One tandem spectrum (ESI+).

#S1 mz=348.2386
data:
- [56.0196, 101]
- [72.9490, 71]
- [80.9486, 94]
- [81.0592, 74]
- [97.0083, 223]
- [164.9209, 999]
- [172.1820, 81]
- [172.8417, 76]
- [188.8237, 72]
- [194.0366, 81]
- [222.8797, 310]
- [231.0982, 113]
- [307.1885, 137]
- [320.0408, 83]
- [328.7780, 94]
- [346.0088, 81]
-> Best ion formula, uncertain: C17H34NO6+. The call may need more than this one scan. Some main peaks are unassigned, so the spectrum may be mixed. The spectrum may be mixed. tR 1.6 min. Collision energy 27.5.

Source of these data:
Sample origin: Homo sapiens
Instrument: Thermo Q Exactive Orbitrap
Sample metadata: treatment: adipogenic differentiation cocktail; extract: ACN phase; material: Adipocyte spheroids; time: day 19; strain: TERT-hWA; method: ACN phase; reversed phase C18; positive mode
Study: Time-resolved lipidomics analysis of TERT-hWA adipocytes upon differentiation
